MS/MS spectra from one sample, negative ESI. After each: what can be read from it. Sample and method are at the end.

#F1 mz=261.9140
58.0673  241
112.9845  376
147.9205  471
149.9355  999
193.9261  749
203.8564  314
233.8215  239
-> Reads as inorganic or metal-containing ion. Retention 1142 s. CE 21.5.

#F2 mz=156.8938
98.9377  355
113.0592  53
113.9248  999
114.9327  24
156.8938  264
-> Reads as inorganic or metal-containing ion. The spectrum may be mixed. Retention 1142 s. CE 21.5.

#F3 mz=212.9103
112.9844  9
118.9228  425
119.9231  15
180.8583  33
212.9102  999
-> Reads as inorganic or metal-containing ion. Retention 1143 s. CE 21.5.

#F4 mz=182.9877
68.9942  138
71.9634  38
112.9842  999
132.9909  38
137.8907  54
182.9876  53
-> Reads as inorganic or metal-containing ion. This scan alone may not settle the call. Retention 1143 s. CE 21.5.

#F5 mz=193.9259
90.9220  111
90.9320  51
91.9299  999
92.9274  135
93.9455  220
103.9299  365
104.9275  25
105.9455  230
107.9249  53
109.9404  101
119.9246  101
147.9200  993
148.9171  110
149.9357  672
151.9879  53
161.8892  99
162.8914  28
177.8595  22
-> Reads as inorganic or metal-containing ion. Retention 1143 s. CE 21.5.

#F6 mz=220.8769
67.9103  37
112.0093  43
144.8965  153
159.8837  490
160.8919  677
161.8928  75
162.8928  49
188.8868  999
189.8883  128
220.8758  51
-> Reads as inorganic or metal-containing ion. Retention 1143 s. CE 21.5.

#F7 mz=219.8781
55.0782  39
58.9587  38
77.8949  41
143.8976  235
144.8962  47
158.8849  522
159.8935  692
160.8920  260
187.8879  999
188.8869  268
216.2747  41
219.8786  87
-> Reads as inorganic or metal-containing ion. Retention 1144 s. CE 21.5.

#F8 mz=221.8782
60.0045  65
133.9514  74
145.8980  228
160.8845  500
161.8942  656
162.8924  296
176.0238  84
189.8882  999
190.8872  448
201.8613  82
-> Reads as inorganic or metal-containing ion. Retention 1144 s. CE 21.5.

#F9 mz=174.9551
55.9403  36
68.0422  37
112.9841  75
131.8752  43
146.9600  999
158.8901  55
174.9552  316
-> Reads as inorganic or metal-containing ion. Retention 1144 s. CE 21.5.

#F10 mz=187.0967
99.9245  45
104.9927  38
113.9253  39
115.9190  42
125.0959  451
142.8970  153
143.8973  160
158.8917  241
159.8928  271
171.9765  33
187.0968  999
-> Reads as inorganic or metal-containing ion. This scan alone may not settle the call. Retention 1145 s. CE 21.5.

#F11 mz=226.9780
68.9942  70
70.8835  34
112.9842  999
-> Reads as inorganic or metal-containing ion. This scan alone may not settle the call. Retention 1145 s. CE 21.5.

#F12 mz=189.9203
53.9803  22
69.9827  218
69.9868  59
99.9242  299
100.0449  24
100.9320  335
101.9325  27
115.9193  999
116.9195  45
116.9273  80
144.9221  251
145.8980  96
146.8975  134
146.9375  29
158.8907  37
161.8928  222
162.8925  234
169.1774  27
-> Reads as inorganic or metal-containing ion. Retention 1146 s. CE 21.5.

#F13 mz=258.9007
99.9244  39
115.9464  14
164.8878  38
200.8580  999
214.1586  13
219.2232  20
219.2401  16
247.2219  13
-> Reads as inorganic or metal-containing ion. This scan alone may not settle the call. Retention 1146 s. CE 21.5.

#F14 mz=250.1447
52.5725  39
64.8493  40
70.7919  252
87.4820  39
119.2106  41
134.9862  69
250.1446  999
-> Reads as inorganic or metal-containing ion. This scan alone may not settle the call. Retention 1149 s. CE 21.5.

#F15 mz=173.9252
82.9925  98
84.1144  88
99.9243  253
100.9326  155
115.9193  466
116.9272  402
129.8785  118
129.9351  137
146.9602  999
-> Reads as inorganic or metal-containing ion. Retention 1150 s. CE 21.5.

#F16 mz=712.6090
59.5919  26
71.1679  26
71.1717  101
71.1750  41
73.1748  26
74.0687  52
78.3514  30
94.2544  22
96.1412  22
188.4834  29
192.7161  31
666.6039  999 = C41H80NO5- (CH2O2 lost)
-> Ion formula C42H82NO7-; adduct and structure open. Class: Sphingolipids. Retention 1151 s. CE 21.5.

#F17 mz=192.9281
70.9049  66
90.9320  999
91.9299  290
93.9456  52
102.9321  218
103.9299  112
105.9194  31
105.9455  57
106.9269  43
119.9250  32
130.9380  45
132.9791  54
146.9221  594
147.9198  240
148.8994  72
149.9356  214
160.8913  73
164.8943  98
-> Reads as inorganic or metal-containing ion. Retention 1154 s. CE 21.5.

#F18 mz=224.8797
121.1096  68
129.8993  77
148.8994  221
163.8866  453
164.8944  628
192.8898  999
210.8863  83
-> Reads as inorganic or metal-containing ion. Retention 1154 s. CE 21.5.

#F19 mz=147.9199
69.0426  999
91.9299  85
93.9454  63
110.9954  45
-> Reads as inorganic or metal-containing ion. This scan alone may not settle the call. Retention 1154 s. CE 21.5.

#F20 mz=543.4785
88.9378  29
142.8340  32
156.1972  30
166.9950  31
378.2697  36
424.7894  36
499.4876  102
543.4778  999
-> Ion formula C36H63O3-; adduct and structure open. This scan alone may not settle the call. Retention 1154 s. CE 21.5.

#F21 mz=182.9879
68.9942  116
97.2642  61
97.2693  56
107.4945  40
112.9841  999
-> Reads as inorganic or metal-containing ion. This scan alone may not settle the call. Retention 1154 s. CE 21.5.

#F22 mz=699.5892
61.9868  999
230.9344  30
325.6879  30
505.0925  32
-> Reads as inorganic or metal-containing ion. Retention 1154 s. CE 21.5.

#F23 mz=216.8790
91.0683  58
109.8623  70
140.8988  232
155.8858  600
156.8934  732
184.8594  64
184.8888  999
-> Reads as inorganic or metal-containing ion. Retention 1155 s. CE 21.5.

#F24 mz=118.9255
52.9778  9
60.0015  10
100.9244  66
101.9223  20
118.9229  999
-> Reads as inorganic or metal-containing ion. Retention 1156 s. CE 21.5.

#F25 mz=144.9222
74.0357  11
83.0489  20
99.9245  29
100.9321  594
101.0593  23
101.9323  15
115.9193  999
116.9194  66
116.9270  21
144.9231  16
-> Reads as inorganic or metal-containing ion. Retention 1157 s. CE 21.5.

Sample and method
Source: Solanum lycopersicum
Acquired on: Thermo Q Exactive Plus Orbitrap
Study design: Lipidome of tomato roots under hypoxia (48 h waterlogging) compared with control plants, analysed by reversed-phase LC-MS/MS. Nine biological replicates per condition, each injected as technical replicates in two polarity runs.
Treatment: control (no waterlogging)
Method: C30 reversed phase, negative mode
Strain: Moneymaker
Material: roots
Extract: isopropanol/chloroform/methanol lipid extraction
Title: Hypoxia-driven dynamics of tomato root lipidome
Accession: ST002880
